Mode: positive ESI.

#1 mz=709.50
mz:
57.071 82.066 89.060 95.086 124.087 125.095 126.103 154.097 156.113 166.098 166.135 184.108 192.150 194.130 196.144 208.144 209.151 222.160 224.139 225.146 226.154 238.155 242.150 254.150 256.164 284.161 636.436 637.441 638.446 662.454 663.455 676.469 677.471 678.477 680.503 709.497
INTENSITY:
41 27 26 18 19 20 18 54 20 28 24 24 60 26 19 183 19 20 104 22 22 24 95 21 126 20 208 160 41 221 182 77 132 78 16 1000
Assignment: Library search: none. No formula scored well. Fragments with one fitting formula: 156.113 C7H14N3O+, 154.097 C7H12N3O+, 126.103 C6H12N3+, 124.087 C6H10N3+, 95.086 C7H11+, 89.060 C4H9O2+, 82.066 C5H8N+, 57.071 C4H9+. tR 383 s.

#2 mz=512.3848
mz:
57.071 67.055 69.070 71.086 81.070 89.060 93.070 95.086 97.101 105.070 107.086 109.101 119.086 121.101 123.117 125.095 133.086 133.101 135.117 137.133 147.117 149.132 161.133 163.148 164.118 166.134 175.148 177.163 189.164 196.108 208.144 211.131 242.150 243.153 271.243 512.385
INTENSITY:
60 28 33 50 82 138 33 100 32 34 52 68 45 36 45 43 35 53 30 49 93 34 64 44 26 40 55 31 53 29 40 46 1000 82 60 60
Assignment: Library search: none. No formula scored well. Fragments with one fitting formula: 161.133 C12H17+, 147.117 C11H15+, 133.101 C10H13+, 109.101 C8H13+, 107.086 C8H11+, 95.086 C7H11+, 89.060 C4H9O2+, 81.070 C6H9+, 71.086 C5H11+, 57.071 C4H9+. tR 383 s.

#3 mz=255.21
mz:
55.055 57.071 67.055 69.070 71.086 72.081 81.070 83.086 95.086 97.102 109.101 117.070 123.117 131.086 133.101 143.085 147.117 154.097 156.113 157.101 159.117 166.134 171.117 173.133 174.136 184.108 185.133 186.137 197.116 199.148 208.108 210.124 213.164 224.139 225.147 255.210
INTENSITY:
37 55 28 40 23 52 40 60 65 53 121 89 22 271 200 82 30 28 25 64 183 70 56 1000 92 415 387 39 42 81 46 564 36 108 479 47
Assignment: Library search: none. No formula scored well. Fragments with one fitting formula: 173.133 C13H17+, 171.117 C13H15+, 159.117 C12H15+, 157.101 C12H13+, 143.085 C11H11+, 133.101 C10H13+, 131.086 C10H11+, 117.070 C9H9+, 109.101 C8H13+, 97.102 C7H13+, 95.086 C7H11+, 83.086 C6H11+, 57.071 C4H9+. tR 384 s.

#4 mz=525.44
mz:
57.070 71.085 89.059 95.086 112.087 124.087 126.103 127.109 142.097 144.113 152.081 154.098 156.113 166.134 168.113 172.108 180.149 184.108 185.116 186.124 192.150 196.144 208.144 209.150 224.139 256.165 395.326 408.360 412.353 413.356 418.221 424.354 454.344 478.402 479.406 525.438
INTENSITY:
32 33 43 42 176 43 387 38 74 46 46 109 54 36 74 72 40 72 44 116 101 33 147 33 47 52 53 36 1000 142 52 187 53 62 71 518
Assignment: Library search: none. No formula scored well. Fragments with one fitting formula: 172.108 C7H14N3O2+, 168.113 C8H14N3O+, 156.113 C7H14N3O+, 154.098 C7H12N3O+, 142.097 C6H12N3O+, 126.103 C6H12N3+, 112.087 C5H10N3+. tR 384 s.

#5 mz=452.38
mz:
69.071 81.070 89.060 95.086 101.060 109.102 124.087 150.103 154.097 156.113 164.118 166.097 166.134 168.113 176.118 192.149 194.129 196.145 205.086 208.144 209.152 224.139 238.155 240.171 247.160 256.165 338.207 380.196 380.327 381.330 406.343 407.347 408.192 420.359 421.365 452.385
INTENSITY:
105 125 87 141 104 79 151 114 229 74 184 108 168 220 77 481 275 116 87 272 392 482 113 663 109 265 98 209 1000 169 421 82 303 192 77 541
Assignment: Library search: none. No formula scored well. Fragments with one fitting formula: 168.113 C8H14N3O+, 166.134 C9H16N3+, 166.097 C8H12N3O+, 164.118 C9H14N3+, 156.113 C7H14N3O+, 154.097 C7H12N3O+, 150.103 C8H12N3+, 124.087 C6H10N3+, 109.102 C8H13+, 101.060 C5H9O2+, 95.086 C7H11+, 89.060 C4H9O2+, 81.070 C6H9+, 69.071 C5H9+. tR 386 s.

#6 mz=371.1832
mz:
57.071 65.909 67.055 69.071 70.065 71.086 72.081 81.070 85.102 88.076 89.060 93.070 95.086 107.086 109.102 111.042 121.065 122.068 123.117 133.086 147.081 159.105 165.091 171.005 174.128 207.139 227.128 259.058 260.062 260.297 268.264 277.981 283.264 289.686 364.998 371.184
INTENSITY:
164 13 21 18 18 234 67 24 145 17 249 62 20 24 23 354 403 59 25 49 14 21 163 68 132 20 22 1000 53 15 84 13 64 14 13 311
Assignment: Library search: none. No formula scored well. Fragments with one fitting formula: 174.128 C12H16N+, 121.065 C8H9O+, 93.070 C7H9+, 89.060 C4H9O2+, 85.102 C6H13+, 72.081 C4H10N+, 71.086 C5H11+, 57.071 C4H9+. tR 387 s.

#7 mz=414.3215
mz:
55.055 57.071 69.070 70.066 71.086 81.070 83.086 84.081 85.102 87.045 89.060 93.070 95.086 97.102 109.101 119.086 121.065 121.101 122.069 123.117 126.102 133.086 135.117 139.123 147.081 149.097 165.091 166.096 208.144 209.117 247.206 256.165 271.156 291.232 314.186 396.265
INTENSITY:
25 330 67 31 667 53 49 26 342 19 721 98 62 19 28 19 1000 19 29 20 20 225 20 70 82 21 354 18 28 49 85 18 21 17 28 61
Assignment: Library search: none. No formula scored well. Fragments with one fitting formula: 139.123 C8H15N2+, 133.086 C6H13O3+, 121.065 C8H9O+, 95.086 C7H11+, 93.070 C7H9+, 89.060 C4H9O2+, 85.102 C6H13+, 81.070 C6H9+, 71.086 C5H11+, 69.070 C5H9+, 57.071 C4H9+. tR 388 s.

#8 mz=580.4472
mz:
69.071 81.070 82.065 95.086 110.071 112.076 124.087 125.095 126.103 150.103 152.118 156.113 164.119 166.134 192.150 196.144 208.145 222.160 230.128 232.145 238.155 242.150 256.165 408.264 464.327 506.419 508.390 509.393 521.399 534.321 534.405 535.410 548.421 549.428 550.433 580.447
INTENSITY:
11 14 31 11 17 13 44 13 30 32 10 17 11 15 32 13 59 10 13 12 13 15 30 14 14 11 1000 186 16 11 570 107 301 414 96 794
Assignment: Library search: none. No formula scored well. tR 389 s.

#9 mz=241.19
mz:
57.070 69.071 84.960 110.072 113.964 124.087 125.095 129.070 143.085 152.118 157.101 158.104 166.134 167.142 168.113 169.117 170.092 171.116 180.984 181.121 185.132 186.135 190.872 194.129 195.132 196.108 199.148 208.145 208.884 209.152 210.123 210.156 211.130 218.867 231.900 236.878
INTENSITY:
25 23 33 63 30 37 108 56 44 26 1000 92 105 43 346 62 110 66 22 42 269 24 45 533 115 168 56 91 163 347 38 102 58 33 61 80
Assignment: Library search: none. No formula scored well. Fragments with one fitting formula: 168.113 C8H14N3O+, 166.134 C9H16N3+. tR 389 s.

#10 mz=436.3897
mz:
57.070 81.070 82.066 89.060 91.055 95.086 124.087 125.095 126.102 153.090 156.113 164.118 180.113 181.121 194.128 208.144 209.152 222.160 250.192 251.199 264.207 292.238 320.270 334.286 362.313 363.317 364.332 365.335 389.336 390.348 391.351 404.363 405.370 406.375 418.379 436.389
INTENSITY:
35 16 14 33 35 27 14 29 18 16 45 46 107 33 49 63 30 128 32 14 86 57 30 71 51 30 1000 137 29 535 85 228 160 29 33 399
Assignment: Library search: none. No formula scored well. tR 390 s.

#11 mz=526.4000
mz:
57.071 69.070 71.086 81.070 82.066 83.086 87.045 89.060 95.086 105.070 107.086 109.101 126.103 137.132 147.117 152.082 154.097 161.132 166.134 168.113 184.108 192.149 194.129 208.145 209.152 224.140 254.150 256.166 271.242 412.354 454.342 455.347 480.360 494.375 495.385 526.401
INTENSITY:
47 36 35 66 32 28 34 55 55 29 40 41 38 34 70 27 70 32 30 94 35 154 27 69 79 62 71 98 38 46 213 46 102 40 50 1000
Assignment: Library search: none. No formula scored well. Fragments with one fitting formula: 168.113 C8H14N3O+, 166.134 C9H16N3+, 161.132 C12H17+, 154.097 C7H12N3O+, 147.117 C11H15+, 137.132 C10H17+, 126.103 C6H12N3+, 109.101 C8H13+, 107.086 C8H11+, 105.070 C8H9+, 95.086 C7H11+, 89.060 C4H9O2+, 87.045 C4H7O2+, 83.086 C6H11+, 82.066 C5H8N+, 81.070 C6H9+, 71.086 C5H11+, 69.070 C5H9+, 57.071 C4H9+. tR 390 s.

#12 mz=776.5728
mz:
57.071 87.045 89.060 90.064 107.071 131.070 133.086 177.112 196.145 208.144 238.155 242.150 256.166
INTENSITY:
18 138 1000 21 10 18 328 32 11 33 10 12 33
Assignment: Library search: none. No formula scored well. Fragments with one fitting formula: 89.060 C4H9O2+, 87.045 C4H7O2+. tR 393 s.

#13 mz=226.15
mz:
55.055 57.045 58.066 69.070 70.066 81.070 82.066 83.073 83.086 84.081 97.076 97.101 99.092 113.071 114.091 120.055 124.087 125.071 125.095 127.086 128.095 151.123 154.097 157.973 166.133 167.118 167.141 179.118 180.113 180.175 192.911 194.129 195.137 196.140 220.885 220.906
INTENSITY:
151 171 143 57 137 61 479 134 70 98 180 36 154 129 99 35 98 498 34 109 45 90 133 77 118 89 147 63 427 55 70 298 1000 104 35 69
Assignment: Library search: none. No formula scored well. Fragments with one fitting formula: 151.123 C9H15N2+. tR 393 s.

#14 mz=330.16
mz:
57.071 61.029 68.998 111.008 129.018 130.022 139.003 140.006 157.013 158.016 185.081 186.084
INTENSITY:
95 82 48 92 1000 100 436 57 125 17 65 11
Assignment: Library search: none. No formula scored well. Fragments with one fitting formula: 111.008 C5H3O3+, 61.029 C2H5O2+, 57.071 C4H9+. tR 395 s.

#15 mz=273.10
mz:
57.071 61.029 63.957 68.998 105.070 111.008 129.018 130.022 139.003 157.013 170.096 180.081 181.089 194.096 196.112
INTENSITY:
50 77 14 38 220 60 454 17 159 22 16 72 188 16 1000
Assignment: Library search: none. No formula scored well. Fragments with one fitting formula: 111.008 C5H3O3+, 105.070 C8H9+, 61.029 C2H5O2+. tR 395 s.

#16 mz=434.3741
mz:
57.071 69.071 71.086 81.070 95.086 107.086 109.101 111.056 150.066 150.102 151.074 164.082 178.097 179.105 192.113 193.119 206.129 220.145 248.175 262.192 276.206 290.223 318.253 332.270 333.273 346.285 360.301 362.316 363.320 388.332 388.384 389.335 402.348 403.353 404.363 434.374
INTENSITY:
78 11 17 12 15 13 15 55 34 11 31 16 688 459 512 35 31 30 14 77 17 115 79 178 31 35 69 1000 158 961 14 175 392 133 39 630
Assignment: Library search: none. No formula scored well. Fragments with one fitting formula: 111.056 C5H7N2O+, 57.071 C4H9+. tR 397 s.

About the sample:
Organism or sample type: Euphorbiaceae
Mass spectrometer: Q-Exactive Plus
Preparation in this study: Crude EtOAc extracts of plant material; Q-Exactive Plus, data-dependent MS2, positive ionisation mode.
Material: plant crude extract
Setting: New Caledonia
Method: Q-Exactive Plus, ddMS2, positive mode
Extract: ethyl acetate
Title: New Caledonian Euphorbiaceae part1
Keywords: euphorbiaceae, new-caledonia
